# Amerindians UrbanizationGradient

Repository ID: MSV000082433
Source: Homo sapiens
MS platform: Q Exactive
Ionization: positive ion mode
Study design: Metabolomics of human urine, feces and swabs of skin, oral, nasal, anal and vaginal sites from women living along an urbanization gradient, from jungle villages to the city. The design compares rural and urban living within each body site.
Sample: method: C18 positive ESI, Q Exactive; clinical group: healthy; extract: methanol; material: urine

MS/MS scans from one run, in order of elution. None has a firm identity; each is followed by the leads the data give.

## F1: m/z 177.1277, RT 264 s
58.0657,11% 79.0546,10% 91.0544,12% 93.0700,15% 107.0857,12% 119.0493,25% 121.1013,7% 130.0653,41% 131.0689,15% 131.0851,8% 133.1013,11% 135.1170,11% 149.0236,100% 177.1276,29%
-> The ion is C12H17O+. Much of the strong signal is not assigned to this ion.

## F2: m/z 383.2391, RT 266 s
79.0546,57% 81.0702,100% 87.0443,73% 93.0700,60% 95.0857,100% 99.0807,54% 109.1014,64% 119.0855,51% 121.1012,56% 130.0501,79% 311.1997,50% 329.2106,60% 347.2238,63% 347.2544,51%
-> Best ion formula, uncertain: C19H36NaO6+. This ion alone may not settle the call. Confidence 0.59.
Peak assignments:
  121.1012: C9H13+
  119.0855: C9H11+
  109.1014: C8H13+
  99.0807: C6H11O+
  95.0857: C7H11+
  93.0700: C7H9+
  87.0443: C4H7O2+
  81.0702: C6H9+
  79.0546: C6H7+

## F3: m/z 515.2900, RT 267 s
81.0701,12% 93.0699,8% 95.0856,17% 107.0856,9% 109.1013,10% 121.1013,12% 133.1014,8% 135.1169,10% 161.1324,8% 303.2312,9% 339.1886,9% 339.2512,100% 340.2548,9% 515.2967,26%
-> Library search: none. No formula scored well. By mass alone: 161.1324 C12H17+, 135.1169 C10H15+, 133.1014 C10H13+, 121.1013 C9H13+, 109.1013 C8H13+, 107.0856 C8H11+, 95.0856 C7H11+, 93.0699 C7H9+, 81.0701 C6H9+.

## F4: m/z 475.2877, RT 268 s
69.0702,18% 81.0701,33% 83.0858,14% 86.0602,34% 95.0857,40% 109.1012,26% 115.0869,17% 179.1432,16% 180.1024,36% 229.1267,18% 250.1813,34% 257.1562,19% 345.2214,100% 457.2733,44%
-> Best ion formula, uncertain: C24H43O9+. A better scan would help confirm this.

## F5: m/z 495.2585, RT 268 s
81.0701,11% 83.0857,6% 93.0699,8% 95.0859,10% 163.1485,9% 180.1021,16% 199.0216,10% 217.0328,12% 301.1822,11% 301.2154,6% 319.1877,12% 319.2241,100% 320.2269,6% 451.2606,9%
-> C24H40NaO9+; most likely C24H40O9 as [M+Na]+. No structure assigned. Confidence 0.90.
Peak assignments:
  319.2241: C18H32NaO3+
  319.1877: C17H28NaO4+
  217.0328: C6H10NaO7+
  199.0216: C6H8NaO6+
  163.1485: C12H19+
  95.0859: C7H11+
  93.0699: C7H9+
  83.0857: C6H11+
  81.0701: C6H9+

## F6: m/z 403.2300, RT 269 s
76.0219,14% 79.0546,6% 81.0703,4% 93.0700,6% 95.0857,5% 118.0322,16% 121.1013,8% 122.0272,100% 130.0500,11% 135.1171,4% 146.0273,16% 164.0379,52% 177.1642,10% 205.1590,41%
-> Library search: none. No formula scored well. By mass alone: 130.0500 C5H8NO3+, 121.1013 C9H13+, 93.0700 C7H9+, 79.0546 C6H7+.

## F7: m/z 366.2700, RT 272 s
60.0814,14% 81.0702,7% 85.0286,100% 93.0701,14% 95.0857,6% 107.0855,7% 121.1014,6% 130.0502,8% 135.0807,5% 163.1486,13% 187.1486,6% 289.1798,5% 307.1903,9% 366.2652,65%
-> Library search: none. No formula scored well. By mass alone: 163.1486 C12H19+, 130.0502 C5H8NO3+, 121.1014 C9H13+, 107.0855 C8H11+, 95.0857 C7H11+, 93.0701 C7H9+, 85.0286 C4H5O2+, 81.0702 C6H9+, 60.0814 C3H10N+. Possible markers: 85.0286 (the acylcarnitine marker).

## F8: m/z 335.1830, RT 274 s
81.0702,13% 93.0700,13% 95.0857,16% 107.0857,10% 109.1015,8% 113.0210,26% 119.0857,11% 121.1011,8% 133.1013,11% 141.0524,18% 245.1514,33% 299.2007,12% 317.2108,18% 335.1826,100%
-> C17H28NaO5+; most likely C17H28O5 as [M+Na]+. No structure assigned. Confidence 0.88.
Peak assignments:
  335.1826: C17H28NaO5+ precursor
  245.1514: C14H22NaO2+
  141.0524: C5H10NaO3+
  133.1013: C10H13+
  121.1011: C9H13+
  119.0857: C9H11+
  113.0210: C3H6NaO3+
  109.1015: C8H13+
  107.0857: C8H11+
  95.0857: C7H11+
  93.0700: C7H9+
  81.0702: C6H9+

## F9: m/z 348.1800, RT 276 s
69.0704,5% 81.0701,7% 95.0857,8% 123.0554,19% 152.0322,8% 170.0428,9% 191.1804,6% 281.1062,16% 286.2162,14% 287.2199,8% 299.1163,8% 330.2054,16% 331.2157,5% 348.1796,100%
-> The ion is C17H27NNaO5+. Class: Carboxylic acids and derivatives. This ion alone may not settle the call. Confidence 0.90.
Peak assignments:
  348.1796: C17H27NNaO5+ precursor
  191.1804: C14H23+
  170.0428: C5H9NNaO4+
  152.0322: C5H7NNaO3+
  95.0857: C7H11+
  81.0701: C6H9+
  69.0704: C5H9+

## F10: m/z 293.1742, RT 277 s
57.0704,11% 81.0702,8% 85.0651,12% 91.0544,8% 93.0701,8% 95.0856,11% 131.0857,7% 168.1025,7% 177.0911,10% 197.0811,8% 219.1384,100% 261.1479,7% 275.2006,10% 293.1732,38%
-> C17H25O4+; most likely C17H24O4 as [M+H]+. No structure assigned. Confidence 0.74.
Peak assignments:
  293.1732: C17H25O4+ precursor
  261.1479: C16H21O3+
  219.1384: C14H19O2+
  197.0811: C10H13O4+
  177.0911: C11H13O2+
  131.0857: C10H11+
  95.0856: C7H11+
  93.0701: C7H9+
  91.0544: C7H7+
  85.0651: C5H9O+
  81.0702: C6H9+
  57.0704: C4H9+

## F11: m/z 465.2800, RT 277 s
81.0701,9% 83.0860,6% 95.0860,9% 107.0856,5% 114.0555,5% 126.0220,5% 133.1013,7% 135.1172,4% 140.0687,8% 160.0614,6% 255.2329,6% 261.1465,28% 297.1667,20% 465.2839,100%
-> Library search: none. No formula scored well. By mass alone: 135.1172 C10H15+, 133.1013 C10H13+, 114.0555 C5H8NO2+, 107.0856 C8H11+, 95.0860 C7H11+, 83.0860 C6H11+, 81.0701 C6H9+.

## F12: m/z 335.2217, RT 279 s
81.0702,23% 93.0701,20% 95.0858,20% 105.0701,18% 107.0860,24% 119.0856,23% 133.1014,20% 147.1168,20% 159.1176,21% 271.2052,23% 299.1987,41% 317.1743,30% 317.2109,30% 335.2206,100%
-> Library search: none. No formula scored well. Neutral losses: H2O to 317.2109, CH2O2 + H2O to 271.2052. By mass alone: 159.1176 C12H15+, 147.1168 C11H15+, 133.1014 C10H13+, 119.0856 C9H11+, 107.0860 C8H11+, 105.0701 C8H9+, 95.0858 C7H11+, 93.0701 C7H9+, 81.0702 C6H9+.

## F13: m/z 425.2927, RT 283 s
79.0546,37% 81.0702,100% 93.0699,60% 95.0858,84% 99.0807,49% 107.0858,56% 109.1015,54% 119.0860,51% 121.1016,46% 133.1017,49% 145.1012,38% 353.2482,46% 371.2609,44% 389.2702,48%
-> C24H41O6+; most likely C24H40O6 as [M+H]+. No structure assigned. Confidence 0.76.
Peak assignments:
  389.2702: C24H37O4+
  353.2482: C24H33O2+
  145.1012: C11H13+
  133.1017: C10H13+
  121.1016: C9H13+
  119.0860: C9H11+
  109.1015: C8H13+
  107.0858: C8H11+
  99.0807: C6H11O+
  95.0858: C7H11+
  93.0699: C7H9+
  81.0702: C6H9+
  79.0546: C6H7+
Chance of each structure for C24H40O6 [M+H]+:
  muqubilone, CC(=O)CCCC(C)(C)C(=O)CCC(C)=CCCC1(C)CCC(C(C)C(=O)O)OO1, p=0.23
  CCC1C(CCCCCCC2(C)CC(C)(CC(=O)O)OO2)C2C(O)C(O)C=C(C)C12, p=0.04
  something else, p=0.73

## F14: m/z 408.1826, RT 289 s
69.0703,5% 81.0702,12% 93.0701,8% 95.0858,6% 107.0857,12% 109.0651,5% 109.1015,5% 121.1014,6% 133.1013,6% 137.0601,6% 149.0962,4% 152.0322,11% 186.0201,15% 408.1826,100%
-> C19H31NNaO5S+; most likely C19H31NO5S as [M+Na]+. No structure assigned. Class: Carboxylic acids and derivatives. A better scan would help confirm this. Confidence 0.87.
Peak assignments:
  408.1826: C19H31NNaO5S+ precursor
  186.0201: C5H9NNaO3S+
  152.0322: C5H7NNaO3+
  149.0962: C10H13O+
  137.0601: C8H9O2+
  133.1013: C10H13+
  121.1014: C9H13+
  109.1015: C8H13+
  109.0651: C7H9O+
  107.0857: C8H11+
  95.0858: C7H11+
  93.0701: C7H9+
  81.0702: C6H9+
  69.0703: C5H9+

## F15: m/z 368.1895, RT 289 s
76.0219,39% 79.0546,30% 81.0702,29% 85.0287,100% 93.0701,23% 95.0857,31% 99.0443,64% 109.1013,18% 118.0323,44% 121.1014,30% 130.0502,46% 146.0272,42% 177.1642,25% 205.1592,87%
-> Best ion formula, uncertain: C19H30NO4S+. Class: Carboxylic acids and derivatives. Confidence 0.76.
Peak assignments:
  205.1592: C14H21O+
  177.1642: C13H21+
  146.0272: C5H8NO2S+
  130.0502: C5H8NO3+
  121.1014: C9H13+
  118.0323: C4H8NOS+
  109.1013: C8H13+
  99.0443: C5H7O2+
  95.0857: C7H11+
  93.0701: C7H9+
  85.0287: C4H5O2+
  81.0702: C6H9+
  79.0546: C6H7+
  76.0219: C2H6NS+

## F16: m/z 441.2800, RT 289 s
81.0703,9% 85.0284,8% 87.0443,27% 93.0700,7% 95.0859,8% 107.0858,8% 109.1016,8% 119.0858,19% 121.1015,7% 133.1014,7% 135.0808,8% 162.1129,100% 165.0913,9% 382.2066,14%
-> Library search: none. No formula scored well. Neutral losses: C3H9N to 382.2066. By mass alone: 162.1129 C7H16NO3+, 135.0808 C9H11O+, 133.1014 C10H13+, 121.1015 C9H13+, 119.0858 C9H11+, 109.1016 C8H13+, 107.0858 C8H11+, 95.0859 C7H11+, 93.0700 C7H9+, 87.0443 C4H7O2+, 85.0284 C4H5O2+, 81.0703 C6H9+.

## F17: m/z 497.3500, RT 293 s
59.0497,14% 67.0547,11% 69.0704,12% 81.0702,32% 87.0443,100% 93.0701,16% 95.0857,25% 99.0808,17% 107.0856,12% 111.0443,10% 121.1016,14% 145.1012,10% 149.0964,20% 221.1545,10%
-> Best ion formula, uncertain: C28H49O7+. This ion alone may not settle the call. Confidence 0.64.
Peak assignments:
  221.1545: C14H21O2+
  149.0964: C10H13O+
  145.1012: C11H13+
  121.1016: C9H13+
  111.0443: C6H7O2+
  107.0856: C8H11+
  99.0808: C6H11O+
  95.0857: C7H11+
  93.0701: C7H9+
  87.0443: C4H7O2+
  81.0702: C6H9+
  69.0704: C5H9+
  67.0547: C5H7+
  59.0497: C3H7O+

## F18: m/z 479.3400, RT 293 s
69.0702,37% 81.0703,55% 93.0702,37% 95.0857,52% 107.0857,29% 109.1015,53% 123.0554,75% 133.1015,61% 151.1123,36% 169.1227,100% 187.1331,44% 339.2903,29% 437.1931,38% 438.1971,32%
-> The ion is C28H47O6+. A better scan would help confirm this. Confidence 0.92.
Peak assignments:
  339.2903: C21H39O3+
  187.1331: C10H19O3+
  169.1227: C10H17O2+
  151.1123: C10H15O+
  133.1015: C10H13+
  109.1015: C8H13+
  107.0857: C8H11+
  95.0857: C7H11+
  93.0702: C7H9+
  81.0703: C6H9+
  69.0702: C5H9+
Chance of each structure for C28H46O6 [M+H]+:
  CCC(O)C(C)C1OC1CC(C)(O)C=CC=C(C)C1OC(=O)CC(O)CCC(C)CC=CC1C, p=0.04
  CCC(OC)C(C)C1OC1C(O)C(C)C=CC=C(C)C1OC(=O)CC(O)CCCCC=CC1C, p=0.03
  C=CCOC(=O)CC1CCC(C)C(C(C)=CC=CC(C)CC2(C)OC2C(C)C(OC)C(C)O)O1, p=0.03
  something else, p=0.90

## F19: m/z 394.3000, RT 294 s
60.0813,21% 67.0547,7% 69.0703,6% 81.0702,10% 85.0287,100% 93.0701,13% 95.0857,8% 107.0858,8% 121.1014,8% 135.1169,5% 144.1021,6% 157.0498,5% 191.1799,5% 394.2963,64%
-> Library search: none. No formula scored well. By mass alone: 135.1169 C10H15+, 121.1014 C9H13+, 107.0858 C8H11+, 95.0857 C7H11+, 93.0701 C7H9+, 85.0287 C4H5O2+, 81.0702 C6H9+, 69.0703 C5H9+, 67.0547 C5H7+, 60.0813 C3H10N+. Possible markers: 85.0287 (the acylcarnitine marker).

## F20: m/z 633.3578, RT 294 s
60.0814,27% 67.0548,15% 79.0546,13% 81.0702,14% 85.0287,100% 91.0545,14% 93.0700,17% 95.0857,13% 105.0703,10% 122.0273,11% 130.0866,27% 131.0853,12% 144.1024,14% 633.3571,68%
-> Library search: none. Tentative formulas, best first: C34H53N2O7S+, score 0.15. By mass alone: 144.1024 C7H14NO2+, 131.0853 C10H11+, 130.0866 C6H12NO2+, 105.0703 C8H9+, 95.0857 C7H11+, 93.0700 C7H9+, 91.0545 C7H7+, 85.0287 C4H5O2+, 81.0702 C6H9+, 79.0546 C6H7+, 67.0548 C5H7+, 60.0814 C3H10N+. Possible markers: 85.0287 (the acylcarnitine marker).

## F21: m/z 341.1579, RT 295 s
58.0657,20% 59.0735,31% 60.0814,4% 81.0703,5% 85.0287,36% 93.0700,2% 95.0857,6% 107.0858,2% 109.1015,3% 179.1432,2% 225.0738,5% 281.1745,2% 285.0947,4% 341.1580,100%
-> Best ion formula, uncertain: C15H26NaO7+. This ion alone may not settle the call. Confidence 0.60.
Peak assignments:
  341.1580: C15H26NaO7+ precursor
  285.0947: C11H18NaO7+
  225.0738: C9H14NaO5+
  179.1432: C12H19O+
  109.1015: C8H13+
  107.0858: C8H11+
  95.0857: C7H11+
  93.0700: C7H9+
  85.0287: C4H5O2+
  81.0703: C6H9+

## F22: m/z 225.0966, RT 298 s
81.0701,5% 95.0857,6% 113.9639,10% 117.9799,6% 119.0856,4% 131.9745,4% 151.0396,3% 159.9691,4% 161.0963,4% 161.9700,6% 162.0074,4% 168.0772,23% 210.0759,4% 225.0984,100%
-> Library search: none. No formula scored well. By mass alone: 81.0701 C6H9+.

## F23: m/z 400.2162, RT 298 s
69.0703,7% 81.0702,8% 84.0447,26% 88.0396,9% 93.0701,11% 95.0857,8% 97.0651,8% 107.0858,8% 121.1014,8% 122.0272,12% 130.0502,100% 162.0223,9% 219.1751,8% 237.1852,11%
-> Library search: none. Tentative formulas, best first: C20H34NO5S+, score 0.74. If C20H34NO5S+: assigned ions: 237.1852 C15H25O2+, 219.1751 C15H23O+, 162.0223 C5H8NO3S+, 130.0502 C5H8NO3+, 122.0272 C3H8NO2S+, 121.1014 C9H13+, 107.0858 C8H11+, 97.0651 C6H9O+, 95.0857 C7H11+, 93.0701 C7H9+, 88.0396 C3H6NO2+, 84.0447 C4H6NO+, 81.0702 C6H9+, 69.0703 C5H9+.

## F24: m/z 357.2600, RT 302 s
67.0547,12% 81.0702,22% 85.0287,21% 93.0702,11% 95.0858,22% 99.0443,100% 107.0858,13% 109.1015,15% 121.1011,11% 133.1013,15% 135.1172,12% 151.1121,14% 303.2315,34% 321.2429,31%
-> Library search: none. No formula scored well. By mass alone: 151.1121 C10H15O+, 135.1172 C10H15+, 133.1013 C10H13+, 121.1011 C9H13+, 109.1015 C8H13+, 107.0858 C8H11+, 99.0443 C5H7O2+, 95.0858 C7H11+, 93.0702 C7H9+, 85.0287 C4H5O2+, 81.0702 C6H9+, 67.0547 C5H7+.

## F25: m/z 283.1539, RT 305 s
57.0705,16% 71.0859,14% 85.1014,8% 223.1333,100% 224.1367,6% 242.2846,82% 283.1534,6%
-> Best ion formula, uncertain: C15H23O5+. This spectrum alone may not be enough to confirm it. Confidence 0.70.
Peak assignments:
  283.1534: C15H23O5+ precursor
  223.1333: C13H19O3+
  85.1014: C6H13+
  71.0859: C5H11+
  57.0705: C4H9+

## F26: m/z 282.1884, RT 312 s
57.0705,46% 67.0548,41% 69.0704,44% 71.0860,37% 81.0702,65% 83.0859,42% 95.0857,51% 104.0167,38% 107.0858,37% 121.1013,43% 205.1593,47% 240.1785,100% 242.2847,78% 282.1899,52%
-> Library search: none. No formula scored well. Neutral losses: C2H2O to 240.1785. By mass alone: 121.1013 C9H13+, 107.0858 C8H11+, 95.0857 C7H11+, 83.0859 C6H11+, 81.0702 C6H9+, 71.0860 C5H11+, 69.0704 C5H9+, 67.0548 C5H7+, 57.0705 C4H9+.

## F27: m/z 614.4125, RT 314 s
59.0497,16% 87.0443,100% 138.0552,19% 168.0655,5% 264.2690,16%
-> Best ion formula, uncertain: C29H60NO12+. Confidence 0.52.
Peak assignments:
  264.2690: C18H34N+
  168.0655: C8H10NO3+
  87.0443: C4H7O2+
  59.0497: C3H7O+

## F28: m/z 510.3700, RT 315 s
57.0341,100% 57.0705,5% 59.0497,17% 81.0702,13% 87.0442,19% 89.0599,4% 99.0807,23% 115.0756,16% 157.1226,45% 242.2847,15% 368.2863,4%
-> [M+H]+ of C29H52NO4P; a weak lead is CC(C)CCCC(C)C1CCC2C3CC=C4CC(OP(=O)(O)OCCN)CCC4(C)C3CCC12C or something close to it. Class: Steroids and steroid derivatives. A better scan would help confirm this. Confidence 0.70.
Peak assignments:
  242.2847: C16H36N+
  99.0807: C6H11O+
  81.0702: C6H9+
  59.0497: C3H7O+
  57.0705: C4H9+
  57.0341: C3H5O+
Chance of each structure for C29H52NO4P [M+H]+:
  CC(C)CCCC(C)C1CCC2C3CC=C4CC(OP(=O)(O)OCCN)CCC4(C)C3CCC12C, p=0.29
  something else, p=0.71

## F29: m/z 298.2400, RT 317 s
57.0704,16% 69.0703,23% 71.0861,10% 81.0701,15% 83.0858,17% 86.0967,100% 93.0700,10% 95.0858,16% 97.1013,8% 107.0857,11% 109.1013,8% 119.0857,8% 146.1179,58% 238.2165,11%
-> C17H32NO3+; most likely C17H31NO3 as [M+H]+. No structure assigned. Confidence 0.72.
Peak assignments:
  238.2165: C15H28NO+
  146.1179: C7H16NO2+
  119.0857: C9H11+
  109.1013: C8H13+
  107.0857: C8H11+
  97.1013: C7H13+
  95.0858: C7H11+
  93.0700: C7H9+
  86.0967: C5H12N+
  83.0858: C6H11+
  81.0701: C6H9+
  71.0861: C5H11+
  69.0703: C5H9+
  57.0704: C4H9+
